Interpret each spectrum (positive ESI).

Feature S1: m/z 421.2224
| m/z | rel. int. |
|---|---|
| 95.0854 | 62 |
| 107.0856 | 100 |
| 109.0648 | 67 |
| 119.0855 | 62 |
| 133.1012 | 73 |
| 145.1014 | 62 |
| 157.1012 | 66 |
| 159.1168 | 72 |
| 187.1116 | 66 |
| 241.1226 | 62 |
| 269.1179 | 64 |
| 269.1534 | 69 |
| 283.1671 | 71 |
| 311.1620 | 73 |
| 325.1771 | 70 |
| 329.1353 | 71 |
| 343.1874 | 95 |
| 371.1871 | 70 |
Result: Likely formula C23H32O7 ([M+H]+, ion C23H33O7+). Observed at 330 s.

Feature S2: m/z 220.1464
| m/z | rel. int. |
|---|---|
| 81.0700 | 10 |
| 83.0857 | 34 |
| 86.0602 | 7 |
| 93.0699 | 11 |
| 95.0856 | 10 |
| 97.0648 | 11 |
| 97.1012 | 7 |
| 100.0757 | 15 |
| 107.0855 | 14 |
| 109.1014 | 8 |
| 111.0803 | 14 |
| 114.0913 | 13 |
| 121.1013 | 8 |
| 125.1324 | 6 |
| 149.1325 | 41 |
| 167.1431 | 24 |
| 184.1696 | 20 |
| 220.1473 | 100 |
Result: Neutral losses: HCl to 184.1696. Ion formula probably C11H23ClNO+. Observed at 333 s.

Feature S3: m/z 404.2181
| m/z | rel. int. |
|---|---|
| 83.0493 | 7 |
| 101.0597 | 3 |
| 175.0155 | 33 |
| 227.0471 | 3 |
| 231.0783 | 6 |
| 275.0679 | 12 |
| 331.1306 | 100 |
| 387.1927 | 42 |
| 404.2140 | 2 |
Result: Reads as metal adduct ion. Observed at 334 s.

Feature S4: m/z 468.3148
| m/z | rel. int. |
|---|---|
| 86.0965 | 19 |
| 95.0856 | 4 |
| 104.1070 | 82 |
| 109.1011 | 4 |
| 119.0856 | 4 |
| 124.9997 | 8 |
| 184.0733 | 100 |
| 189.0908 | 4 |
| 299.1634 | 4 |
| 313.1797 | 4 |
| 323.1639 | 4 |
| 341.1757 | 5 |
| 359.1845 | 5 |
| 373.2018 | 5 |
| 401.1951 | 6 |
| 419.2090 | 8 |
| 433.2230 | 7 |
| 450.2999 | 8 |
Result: Low-mass fragments fit 104.1070 C5H14NO+, 86.0965 C5H12N+. Possible markers: 104.1070 (choline). Tentative formulas, best first: C26H46NO4S+ (score 0.54, explains 57%). If right, neutral C26H45NO4S, [M+H]+. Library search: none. Observed at 337 s.

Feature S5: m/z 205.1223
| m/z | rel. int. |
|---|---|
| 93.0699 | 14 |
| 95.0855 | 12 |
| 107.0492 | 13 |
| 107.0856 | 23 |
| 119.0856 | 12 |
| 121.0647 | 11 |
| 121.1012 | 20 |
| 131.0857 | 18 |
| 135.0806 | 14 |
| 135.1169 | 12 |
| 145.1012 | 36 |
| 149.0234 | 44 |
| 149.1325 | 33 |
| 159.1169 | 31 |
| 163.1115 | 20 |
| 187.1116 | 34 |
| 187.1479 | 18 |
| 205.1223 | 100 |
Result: Neutral losses: H2O to 187.1116, C2H2O to 163.1115, CH2O2 to 159.1169, C2H4O2 to 145.1012. Composition C13H17O2+; not identified further. Observed at 342 s.

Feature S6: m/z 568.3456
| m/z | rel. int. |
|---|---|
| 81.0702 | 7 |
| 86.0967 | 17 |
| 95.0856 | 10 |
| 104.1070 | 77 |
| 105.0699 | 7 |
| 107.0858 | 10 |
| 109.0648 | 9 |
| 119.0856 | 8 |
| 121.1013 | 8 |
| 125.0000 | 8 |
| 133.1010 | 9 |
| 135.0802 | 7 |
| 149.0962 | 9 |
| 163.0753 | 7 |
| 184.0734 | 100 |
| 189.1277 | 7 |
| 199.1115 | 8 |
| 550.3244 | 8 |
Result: Low-mass fragments fit 104.1070 C5H14NO+, 95.0856 C7H11+, 86.0967 C5H12N+. Possible markers: 104.1070 (choline). Tentative formulas, best first: C28H51NNaO9+ (score 0.21, explains 96%); C34H50NO4S+ (score 0.13, explains 92%); C30H50NO9+ (score 0.08, explains 92%). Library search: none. Observed at 346 s.

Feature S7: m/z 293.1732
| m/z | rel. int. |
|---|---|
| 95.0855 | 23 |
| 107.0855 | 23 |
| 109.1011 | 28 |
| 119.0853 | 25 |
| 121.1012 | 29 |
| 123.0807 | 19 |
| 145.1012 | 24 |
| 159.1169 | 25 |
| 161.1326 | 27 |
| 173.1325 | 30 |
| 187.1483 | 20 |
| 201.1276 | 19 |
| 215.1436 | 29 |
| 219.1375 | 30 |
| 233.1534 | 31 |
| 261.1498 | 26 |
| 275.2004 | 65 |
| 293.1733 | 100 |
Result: Composition C17H25O4+; not identified further. Observed at 347 s.

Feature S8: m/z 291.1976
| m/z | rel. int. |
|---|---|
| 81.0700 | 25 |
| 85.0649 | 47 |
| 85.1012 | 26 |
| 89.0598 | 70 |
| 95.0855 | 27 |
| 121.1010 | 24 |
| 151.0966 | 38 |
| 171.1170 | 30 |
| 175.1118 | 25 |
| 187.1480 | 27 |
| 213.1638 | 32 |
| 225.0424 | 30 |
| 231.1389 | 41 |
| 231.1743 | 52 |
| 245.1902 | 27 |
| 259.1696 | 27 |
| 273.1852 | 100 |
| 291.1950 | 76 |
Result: Ion formula probably C18H27O3+. Observed at 355 s.

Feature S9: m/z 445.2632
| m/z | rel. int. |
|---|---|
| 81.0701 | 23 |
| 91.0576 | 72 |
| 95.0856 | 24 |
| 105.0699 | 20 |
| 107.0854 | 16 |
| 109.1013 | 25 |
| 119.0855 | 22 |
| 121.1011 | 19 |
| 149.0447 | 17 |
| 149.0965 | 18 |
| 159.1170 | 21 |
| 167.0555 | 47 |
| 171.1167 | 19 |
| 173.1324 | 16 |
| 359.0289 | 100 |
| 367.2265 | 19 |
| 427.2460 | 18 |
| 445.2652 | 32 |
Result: Low-mass fragments fit 109.1013 C8H13+, 95.0856 C7H11+, 81.0701 C6H9+. No formula scored well. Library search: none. Observed at 356 s.

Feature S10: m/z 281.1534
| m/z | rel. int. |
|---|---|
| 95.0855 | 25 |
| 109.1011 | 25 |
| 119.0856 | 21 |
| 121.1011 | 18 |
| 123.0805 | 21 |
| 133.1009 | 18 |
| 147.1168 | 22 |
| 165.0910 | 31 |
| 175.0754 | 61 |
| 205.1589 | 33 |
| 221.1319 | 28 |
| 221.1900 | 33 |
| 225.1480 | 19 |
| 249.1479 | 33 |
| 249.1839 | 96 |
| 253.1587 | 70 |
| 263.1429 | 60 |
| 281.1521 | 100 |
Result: Neutral losses: H2O to 263.1429, CO to 253.1587, C2H4O2 to 221.1319. Likely formula C19H20O2 ([M+H]+, ion C19H21O2+). Observed at 356 s.

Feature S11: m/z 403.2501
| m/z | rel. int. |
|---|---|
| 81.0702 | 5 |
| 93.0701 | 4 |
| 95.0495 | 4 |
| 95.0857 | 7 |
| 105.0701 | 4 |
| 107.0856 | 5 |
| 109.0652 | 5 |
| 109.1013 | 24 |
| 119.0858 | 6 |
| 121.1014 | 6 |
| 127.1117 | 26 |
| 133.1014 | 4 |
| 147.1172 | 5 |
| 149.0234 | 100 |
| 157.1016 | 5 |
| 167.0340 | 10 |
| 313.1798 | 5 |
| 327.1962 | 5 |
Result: Low-mass fragments fit 127.1117 C8H15O+, 109.1013 C8H13+, 95.0857 C7H11+. No formula scored well. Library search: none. Observed at 359 s.

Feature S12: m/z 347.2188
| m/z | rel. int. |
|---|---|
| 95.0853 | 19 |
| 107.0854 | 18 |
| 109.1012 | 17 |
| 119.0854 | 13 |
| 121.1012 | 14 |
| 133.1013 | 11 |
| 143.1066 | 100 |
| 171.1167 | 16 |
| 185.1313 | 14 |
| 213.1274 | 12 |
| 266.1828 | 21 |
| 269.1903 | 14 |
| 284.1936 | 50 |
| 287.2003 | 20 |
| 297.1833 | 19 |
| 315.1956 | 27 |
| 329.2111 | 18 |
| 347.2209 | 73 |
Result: Ion formula probably C21H31O4+. Observed at 359 s.

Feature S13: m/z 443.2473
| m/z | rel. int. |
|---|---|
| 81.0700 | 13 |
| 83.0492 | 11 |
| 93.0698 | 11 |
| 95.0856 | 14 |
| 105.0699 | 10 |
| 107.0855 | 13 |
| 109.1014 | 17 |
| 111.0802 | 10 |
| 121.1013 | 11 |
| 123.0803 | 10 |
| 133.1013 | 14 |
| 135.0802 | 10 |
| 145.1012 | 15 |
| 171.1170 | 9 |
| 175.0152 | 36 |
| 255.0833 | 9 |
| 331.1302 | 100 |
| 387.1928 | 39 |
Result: Low-mass fragments fit 145.1012 C11H13+, 109.1014 C8H13+, 95.0856 C7H11+. No formula scored well. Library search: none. Observed at 361 s.

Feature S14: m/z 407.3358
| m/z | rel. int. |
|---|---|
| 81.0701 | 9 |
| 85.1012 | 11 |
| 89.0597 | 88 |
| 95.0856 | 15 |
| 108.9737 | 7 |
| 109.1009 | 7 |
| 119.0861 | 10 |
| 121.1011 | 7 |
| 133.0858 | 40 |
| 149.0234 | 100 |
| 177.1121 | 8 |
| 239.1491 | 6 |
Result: Composition C22H47O6+; not identified further. Likely class: Organooxygen compounds. Observed at 378 s.

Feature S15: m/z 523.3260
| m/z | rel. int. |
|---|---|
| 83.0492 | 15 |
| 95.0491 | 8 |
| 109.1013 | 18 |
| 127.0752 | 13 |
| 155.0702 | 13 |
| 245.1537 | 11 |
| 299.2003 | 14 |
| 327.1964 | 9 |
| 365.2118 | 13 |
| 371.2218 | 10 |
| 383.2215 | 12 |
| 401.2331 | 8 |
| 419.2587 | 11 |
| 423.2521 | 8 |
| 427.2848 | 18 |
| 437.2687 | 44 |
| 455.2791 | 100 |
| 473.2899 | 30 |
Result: Likely formula C29H46O8 ([M+H]+, ion C29H47O8+). Observed at 383 s.

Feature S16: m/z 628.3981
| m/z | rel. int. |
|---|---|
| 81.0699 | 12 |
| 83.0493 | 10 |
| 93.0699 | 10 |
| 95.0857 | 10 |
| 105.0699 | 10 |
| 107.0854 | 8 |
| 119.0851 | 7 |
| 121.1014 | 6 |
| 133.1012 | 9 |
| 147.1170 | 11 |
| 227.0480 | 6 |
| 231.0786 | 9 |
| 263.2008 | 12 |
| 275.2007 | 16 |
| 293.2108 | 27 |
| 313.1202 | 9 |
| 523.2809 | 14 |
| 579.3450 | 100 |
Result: Low-mass fragments fit 147.1170 C11H15+, 83.0493 C5H7O+, 81.0699 C6H9+. No formula scored well. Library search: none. Observed at 396 s.

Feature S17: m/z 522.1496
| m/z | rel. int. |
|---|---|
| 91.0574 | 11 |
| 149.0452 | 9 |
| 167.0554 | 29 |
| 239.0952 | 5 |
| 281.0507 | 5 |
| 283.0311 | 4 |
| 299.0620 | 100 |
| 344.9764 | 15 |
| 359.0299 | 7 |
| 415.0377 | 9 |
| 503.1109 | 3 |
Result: Reads as siloxane background ion. Observed at 421 s.

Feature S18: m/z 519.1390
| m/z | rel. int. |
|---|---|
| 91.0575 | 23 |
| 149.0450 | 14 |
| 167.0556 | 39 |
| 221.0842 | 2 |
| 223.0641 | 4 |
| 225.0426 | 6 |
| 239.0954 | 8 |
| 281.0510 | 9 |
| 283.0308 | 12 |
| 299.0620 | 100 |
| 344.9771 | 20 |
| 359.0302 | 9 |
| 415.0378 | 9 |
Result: Reads as siloxane background ion. Observed at 459 s.

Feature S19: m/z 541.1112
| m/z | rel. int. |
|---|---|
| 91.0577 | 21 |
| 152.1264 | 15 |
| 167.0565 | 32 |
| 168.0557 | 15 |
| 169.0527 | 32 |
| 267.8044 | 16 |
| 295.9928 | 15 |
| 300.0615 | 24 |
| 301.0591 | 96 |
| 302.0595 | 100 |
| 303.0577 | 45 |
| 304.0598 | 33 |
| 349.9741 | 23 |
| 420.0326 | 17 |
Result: Low-mass fragments fit 168.0557 C10H6N3+, 167.0565 C6H7N4O2+. No formula scored well. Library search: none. Observed at 461 s.

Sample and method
Source given for the study: environmental samples
Mass spectrometer: Q Exactive
Preparation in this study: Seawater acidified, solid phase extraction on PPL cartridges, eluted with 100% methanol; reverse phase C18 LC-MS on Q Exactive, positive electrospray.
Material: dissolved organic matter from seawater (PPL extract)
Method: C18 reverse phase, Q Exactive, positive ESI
Extract: solid phase extraction (PPL), methanol
Study: Lab ETNP 2017 and 2018
